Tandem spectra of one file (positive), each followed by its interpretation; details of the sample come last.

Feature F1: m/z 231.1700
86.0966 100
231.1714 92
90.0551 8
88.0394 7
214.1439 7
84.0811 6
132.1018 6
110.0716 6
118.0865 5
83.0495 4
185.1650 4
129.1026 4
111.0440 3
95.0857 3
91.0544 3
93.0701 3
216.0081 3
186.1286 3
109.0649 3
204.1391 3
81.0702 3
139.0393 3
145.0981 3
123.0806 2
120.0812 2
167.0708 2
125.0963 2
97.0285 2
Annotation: Ion C11H23N2O3+, likely [M+H]+ of C11H22N2O3; structure open. Estimated probability 0.74. tR 136 s.
Peak formulas, by exact mass: 83.0495: C5H7O+; 84.0811: C5H10N+; 86.0966: C5H12N+; 88.0394: C3H6NO2+; 90.0551: C3H8NO2+; 118.0865: C5H12NO2+; 132.1018: C6H14NO2+; 185.1650: C10H21N2O+; 214.1439: C11H20NO3+; 231.1714: C11H23N2O3+ (precursor)

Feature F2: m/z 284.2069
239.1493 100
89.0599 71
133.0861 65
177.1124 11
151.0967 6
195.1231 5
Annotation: [M+NH4]+ of C12H26O6; best candidate, uncertain: 3,6,9,12,15-Pentaoxaheptadecan-1-ol, CCOCCOCCOCCOCCOCCO. Likely class: Organooxygen compounds. Estimated probability 0.55. tR 138 s.
Peak formulas, by exact mass: 89.0599: C4H9O2+; 133.0861: C6H13O3+; 151.0967: C6H15O4+; 195.1231: C8H19O5+; 239.1493: C10H23O6+
Structure candidates for C12H26O6 [M+NH4]+, most likely first: 3,6,9,12,15-Pentaoxaheptadecan-1-ol, CCOCCOCCOCCOCCOCCO 55%; none of these 45%

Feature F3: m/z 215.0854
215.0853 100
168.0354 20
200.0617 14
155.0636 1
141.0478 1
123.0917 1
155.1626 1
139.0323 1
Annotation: Formula candidates: C9H15N2O2S+ (score 0.80, explains 94%). Top candidate: [M+H]+ of C9H14N2O2S. Assuming C9H15N2O2S+: assigned ions: 155.0636 C7H11N2S+, 141.0478 C6H9N2S+, 123.0917 C7H11N2+. tR 139 s.

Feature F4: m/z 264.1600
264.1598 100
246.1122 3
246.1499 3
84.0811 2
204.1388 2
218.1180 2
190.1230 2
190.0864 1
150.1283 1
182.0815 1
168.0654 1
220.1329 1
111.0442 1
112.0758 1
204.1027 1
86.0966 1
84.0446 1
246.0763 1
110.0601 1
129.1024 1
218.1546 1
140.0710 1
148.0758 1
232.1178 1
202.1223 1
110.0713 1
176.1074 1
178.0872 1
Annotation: Ion formula C15H22NO3+; adduct and structure open. Estimated probability 0.96. tR 140 s.
Peak formulas, by exact mass: 84.0446: C4H6NO+; 84.0811: C5H10N+; 86.0966: C5H12N+; 110.0601: C6H8NO+; 111.0442: C6H7O2+; 112.0758: C6H10NO+; 140.0710: C7H10NO2+; 148.0758: C9H10NO+; 150.1283: C10H16N+; 168.0654: C8H10NO3+; 176.1074: C11H14NO+; 178.0872: C10H12NO2+; 182.0815: C9H12NO3+; 190.0864: C11H12NO2+; 190.1230: C12H16NO+; 202.1223: C13H16NO+; 204.1027: C12H14NO2+; 204.1388: C13H18NO+; 218.1180: C13H16NO2+; 218.1546: C14H20NO+; 220.1329: C13H18NO2+; 246.1499: C15H20NO2+; 264.1598: C15H22NO3+ (precursor)

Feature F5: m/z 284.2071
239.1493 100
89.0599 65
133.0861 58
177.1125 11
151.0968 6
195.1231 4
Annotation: [M+NH4]+ of C12H26O6; best candidate, uncertain: 3,6,9,12,15-Pentaoxaheptadecan-1-ol, CCOCCOCCOCCOCCOCCO. Likely class: Organooxygen compounds. Estimated probability 0.55. tR 144 s.
Peak formulas, by exact mass: 89.0599: C4H9O2+; 133.0861: C6H13O3+; 151.0968: C6H15O4+; 195.1231: C8H19O5+; 239.1493: C10H23O6+
Structure candidates for C12H26O6 [M+NH4]+, most likely first: 3,6,9,12,15-Pentaoxaheptadecan-1-ol, CCOCCOCCOCCOCCOCCO 55%; none of these 45%

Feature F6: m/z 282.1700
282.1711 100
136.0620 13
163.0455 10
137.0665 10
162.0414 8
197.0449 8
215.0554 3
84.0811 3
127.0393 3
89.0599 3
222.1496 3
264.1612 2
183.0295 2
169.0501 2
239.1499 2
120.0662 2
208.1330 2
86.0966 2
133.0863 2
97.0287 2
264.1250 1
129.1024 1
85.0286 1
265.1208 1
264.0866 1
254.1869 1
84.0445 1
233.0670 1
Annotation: Ion formula C15H24NO4+; adduct and structure open. A better scan would help confirm this. tR 145 s.

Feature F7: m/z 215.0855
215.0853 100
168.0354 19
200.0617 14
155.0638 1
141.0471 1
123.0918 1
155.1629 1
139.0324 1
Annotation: Formula candidates: C9H15N2O2S+ (score 0.73, explains 85%). Top candidate: [M+H]+ of C9H14N2O2S. Assuming C9H15N2O2S+: fragment formulas: 155.0638 C7H11N2S+, 123.0918 C7H11N2+. tR 145 s.

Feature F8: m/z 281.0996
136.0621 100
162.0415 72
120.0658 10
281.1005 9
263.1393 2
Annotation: [M+H]+ of C10H12N6O4; best candidate, uncertain: 3-hydroxy-2-(7H-purin-6-ylcarbamoylamino)butanoic acid, CC(O)C(NC(=O)Nc1ncnc2nc[nH]c12)C(=O)O. Estimated probability 0.66. tR 145 s.
Peak formulas, by exact mass: 120.0658: C4H10NO3+; 136.0621: C5H6N5+; 162.0415: C6H4N5O+; 281.1005: C10H13N6O4+ (precursor)
Structure candidates for C10H12N6O4 [M+H]+, most likely first: 3-hydroxy-2-(7H-purin-6-ylcarbamoylamino)butanoic acid, CC(O)C(NC(=O)Nc1ncnc2nc[nH]c12)C(=O)O 66%; none of these 34%

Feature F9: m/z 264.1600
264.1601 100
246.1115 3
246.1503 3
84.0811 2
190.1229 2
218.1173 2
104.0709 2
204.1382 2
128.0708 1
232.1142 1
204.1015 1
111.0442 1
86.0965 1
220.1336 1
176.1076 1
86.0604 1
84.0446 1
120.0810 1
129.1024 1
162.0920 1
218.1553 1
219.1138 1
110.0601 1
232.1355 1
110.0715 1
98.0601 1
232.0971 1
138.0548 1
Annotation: Tentative composition C15H22NO3+. Estimated probability 0.81. tR 147 s.
Peak formulas, by exact mass: 84.0446: C4H6NO+; 84.0811: C5H10N+; 86.0604: C4H8NO+; 86.0965: C5H12N+; 98.0601: C5H8NO+; 104.0709: C4H10NO2+; 110.0601: C6H8NO+; 111.0442: C6H7O2+; 120.0810: C8H10N+; 128.0708: C6H10NO2+; 138.0548: C7H8NO2+; 162.0920: C10H12NO+; 176.1076: C11H14NO+; 190.1229: C12H16NO+; 204.1015: C12H14NO2+; 204.1382: C13H18NO+; 218.1173: C13H16NO2+; 218.1553: C14H20NO+; 220.1336: C13H18NO2+; 246.1503: C15H20NO2+; 264.1601: C15H22NO3+ (precursor)

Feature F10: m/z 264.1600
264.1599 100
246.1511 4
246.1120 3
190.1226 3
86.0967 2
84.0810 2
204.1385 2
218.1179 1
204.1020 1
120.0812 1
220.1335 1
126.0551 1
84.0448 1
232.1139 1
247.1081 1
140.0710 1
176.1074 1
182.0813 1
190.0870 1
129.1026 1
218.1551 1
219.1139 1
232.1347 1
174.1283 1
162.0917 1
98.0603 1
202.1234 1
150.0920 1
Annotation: Tentative composition C15H22NO3+. Estimated probability 0.81. tR 154 s.
Peak formulas, by exact mass: 84.0448: C4H6NO+; 84.0810: C5H10N+; 86.0967: C5H12N+; 98.0603: C5H8NO+; 120.0812: C8H10N+; 126.0551: C6H8NO2+; 140.0710: C7H10NO2+; 150.0920: C9H12NO+; 162.0917: C10H12NO+; 174.1283: C12H16N+; 176.1074: C11H14NO+; 182.0813: C9H12NO3+; 190.0870: C11H12NO2+; 190.1226: C12H16NO+; 202.1234: C13H16NO+; 204.1020: C12H14NO2+; 204.1385: C13H18NO+; 218.1179: C13H16NO2+; 218.1551: C14H20NO+; 220.1335: C13H18NO2+; 264.1599: C15H22NO3+ (precursor)

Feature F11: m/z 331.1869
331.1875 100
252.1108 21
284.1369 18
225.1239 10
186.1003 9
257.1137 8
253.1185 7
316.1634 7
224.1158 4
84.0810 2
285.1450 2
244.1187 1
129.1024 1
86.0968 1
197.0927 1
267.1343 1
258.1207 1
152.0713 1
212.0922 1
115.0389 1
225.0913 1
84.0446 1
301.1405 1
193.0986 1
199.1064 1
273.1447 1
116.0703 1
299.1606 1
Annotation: Ion C15H27N2O6+, likely [M+H]+ of C15H26N2O6; structure open. Likely class: Carboxylic acids and derivatives. Estimated probability 0.80. tR 158 s.
Peak formulas, by exact mass: 84.0810: C5H10N+; 86.0968: C5H12N+; 115.0389: C5H7O3+; 129.1024: C6H13N2O+; 152.0713: C8H10NO2+; 197.0927: C9H13N2O3+; 212.0922: C10H14NO4+; 224.1158: C11H16N2O3+•; 225.1239: C11H17N2O3+; 244.1187: C11H18NO5+; 252.1108: C12H16N2O4+•; 253.1185: C12H17N2O4+; 257.1137: C11H17N2O5+; 267.1343: C13H19N2O4+; 284.1369: C13H20N2O5+•; 285.1450: C13H21N2O5+; 316.1634: C14H24N2O6+•; 331.1875: C15H27N2O6+ (precursor)
Structure candidates for C15H26N2O6 [M+H]+, most likely first: CN=C1CC(O)(CO)CC(NC(C(=O)OC)C(C)OC)=C1OC (in silico) 11%; none of these 89%

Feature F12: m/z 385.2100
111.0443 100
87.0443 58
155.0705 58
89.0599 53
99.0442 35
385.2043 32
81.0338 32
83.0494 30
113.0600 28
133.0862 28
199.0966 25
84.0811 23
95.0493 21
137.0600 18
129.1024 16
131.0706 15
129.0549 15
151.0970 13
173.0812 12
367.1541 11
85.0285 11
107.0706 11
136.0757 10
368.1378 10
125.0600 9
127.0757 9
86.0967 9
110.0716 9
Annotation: Small ions: 155.0705 C8H11O3+, 151.0970 C6H15O4+, 136.0757 C8H10NO+, 133.0862 C6H13O3+, 131.0706 C6H11O3+, 129.1024 C6H13N2O+, 129.0549 C6H9O3+, 127.0757 C7H11O2+, 125.0600 C7H9O2+, 113.0600 C6H9O2+, 111.0443 C6H7O2+, 110.0716 C5H8N3+, 107.0706 C4H11O3+, 99.0442 C5H7O2+, 95.0493 C6H7O+, 89.0599 C4H9O2+, 87.0443 C4H7O2+, 86.0967 C5H12N+, 85.0285 C4H5O2+, 84.0811 C5H10N+, 83.0494 C5H7O+, 81.0338 C5H5O+. tR 159 s.

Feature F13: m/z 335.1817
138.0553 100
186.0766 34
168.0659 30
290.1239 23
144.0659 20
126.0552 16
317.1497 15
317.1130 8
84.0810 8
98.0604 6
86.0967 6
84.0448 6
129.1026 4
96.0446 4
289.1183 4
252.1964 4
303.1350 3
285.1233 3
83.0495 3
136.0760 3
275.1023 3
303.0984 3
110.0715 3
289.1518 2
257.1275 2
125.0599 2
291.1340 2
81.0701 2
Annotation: Tentative composition C14H27N2O7+. Estimated probability 0.77. tR 160 s.
Peak formulas, by exact mass: 84.0448: C4H6NO+; 84.0810: C5H10N+; 86.0967: C5H12N+; 96.0446: C5H6NO+; 98.0604: C5H8NO+; 126.0552: C6H8NO2+; 129.1026: C6H13N2O+; 138.0553: C7H8NO2+; 144.0659: C6H10NO3+; 168.0659: C8H10NO3+; 186.0766: C8H12NO4+; 290.1239: C12H20NO7+

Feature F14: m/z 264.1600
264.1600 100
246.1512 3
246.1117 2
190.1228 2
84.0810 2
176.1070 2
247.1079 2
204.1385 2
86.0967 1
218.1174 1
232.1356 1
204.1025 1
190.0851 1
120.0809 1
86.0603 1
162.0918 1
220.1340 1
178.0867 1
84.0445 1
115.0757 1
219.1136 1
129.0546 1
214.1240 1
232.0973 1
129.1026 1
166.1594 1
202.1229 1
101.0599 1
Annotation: Tentative composition C15H22NO3+. Estimated probability 0.81. tR 160 s.
Peak formulas, by exact mass: 84.0445: C4H6NO+; 84.0810: C5H10N+; 86.0603: C4H8NO+; 86.0967: C5H12N+; 101.0599: C5H9O2+; 115.0757: C6H11O2+; 120.0809: C8H10N+; 129.0546: C6H9O3+; 162.0918: C10H12NO+; 166.1594: C11H20N+; 176.1070: C11H14NO+; 178.0867: C10H12NO2+; 190.1228: C12H16NO+; 202.1229: C13H16NO+; 204.1025: C12H14NO2+; 204.1385: C13H18NO+; 214.1240: C14H16NO+; 218.1174: C13H16NO2+; 220.1340: C13H18NO2+; 264.1600: C15H22NO3+ (precursor)

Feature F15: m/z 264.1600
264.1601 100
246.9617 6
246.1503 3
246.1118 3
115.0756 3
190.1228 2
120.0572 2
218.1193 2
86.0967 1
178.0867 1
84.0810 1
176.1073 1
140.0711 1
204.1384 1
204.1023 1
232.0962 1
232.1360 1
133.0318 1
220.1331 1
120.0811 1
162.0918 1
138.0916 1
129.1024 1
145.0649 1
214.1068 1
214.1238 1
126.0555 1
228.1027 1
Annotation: Ion formula C15H22NO3+; adduct and structure open. Estimated probability 0.91. tR 166 s.
Peak formulas, by exact mass: 84.0810: C5H10N+; 86.0967: C5H12N+; 115.0756: C6H11O2+; 120.0572: C8H8O+•; 120.0811: C8H10N+; 126.0555: C6H8NO2+; 138.0916: C8H12NO+; 140.0711: C7H10NO2+; 145.0649: C10H9O+; 162.0918: C10H12NO+; 176.1073: C11H14NO+; 178.0867: C10H12NO2+; 190.1228: C12H16NO+; 204.1023: C12H14NO2+; 204.1384: C13H18NO+; 214.1238: C14H16NO+; 220.1331: C13H18NO2+; 246.1503: C15H20NO2+; 264.1601: C15H22NO3+ (precursor)

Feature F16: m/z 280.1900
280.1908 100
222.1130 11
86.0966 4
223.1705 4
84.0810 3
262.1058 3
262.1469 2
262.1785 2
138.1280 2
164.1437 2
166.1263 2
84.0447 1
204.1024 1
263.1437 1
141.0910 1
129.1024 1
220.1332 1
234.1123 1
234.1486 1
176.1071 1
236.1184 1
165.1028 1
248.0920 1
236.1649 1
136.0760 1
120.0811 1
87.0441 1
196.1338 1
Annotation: Tentative composition C16H26NO3+. A better scan would help confirm this. Estimated probability 0.56. tR 166 s.
Peak formulas, by exact mass: 84.0447: C4H6NO+; 84.0810: C5H10N+; 86.0966: C5H12N+; 87.0441: C4H7O2+; 120.0811: C8H10N+; 136.0760: C8H10NO+; 138.1280: C9H16N+; 141.0910: C8H13O2+; 164.1437: C11H18N+; 176.1071: C11H14NO+; 196.1338: C11H18NO2+; 220.1332: C13H18NO2+; 222.1130: C12H16NO3+; 223.1705: C14H23O2+; 234.1486: C14H20NO2+; 236.1649: C14H22NO2+; 280.1908: C16H26NO3+ (precursor)

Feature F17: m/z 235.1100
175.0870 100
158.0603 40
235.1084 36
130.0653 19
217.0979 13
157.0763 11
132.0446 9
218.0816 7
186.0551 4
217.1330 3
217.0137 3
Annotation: Ion C12H15N2O3+, likely [M+H]+ of C12H14N2O3; structure open. Estimated probability 0.87. tR 170 s.
Peak formulas, by exact mass: 130.0653: C9H8N+; 132.0446: C8H6NO+; 157.0763: C10H9N2+; 158.0603: C10H8NO+; 175.0870: C10H11N2O+; 217.0979: C12H13N2O2+; 218.0816: C12H12NO3+; 235.1084: C12H15N2O3+ (precursor)

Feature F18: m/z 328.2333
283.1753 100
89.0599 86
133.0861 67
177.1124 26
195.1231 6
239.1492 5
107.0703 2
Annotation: [M+NH4]+ of C14H30O7; best candidate, uncertain: CCOCCOCCOCCOCCOCCOCCO. Likely class: Organooxygen compounds. Estimated probability 0.63. tR 171 s.
Peak formulas, by exact mass: 89.0599: C4H9O2+; 133.0861: C6H13O3+; 177.1124: C8H17O4+; 195.1231: C8H19O5+; 239.1492: C10H23O6+; 283.1753: C12H27O7+
Structure candidates for C14H30O7 [M+NH4]+, most likely first: CCOCCOCCOCCOCCOCCOCCO 63%; none of these 37%

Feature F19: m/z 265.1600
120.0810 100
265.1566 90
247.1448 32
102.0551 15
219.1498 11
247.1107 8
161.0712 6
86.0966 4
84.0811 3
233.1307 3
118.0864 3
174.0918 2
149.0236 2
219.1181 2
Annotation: Small ions: 102.0551 C4H8NO2+. tR 179 s.

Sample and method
Source given for the study: environmental samples
Instrument: Q Exactive
Run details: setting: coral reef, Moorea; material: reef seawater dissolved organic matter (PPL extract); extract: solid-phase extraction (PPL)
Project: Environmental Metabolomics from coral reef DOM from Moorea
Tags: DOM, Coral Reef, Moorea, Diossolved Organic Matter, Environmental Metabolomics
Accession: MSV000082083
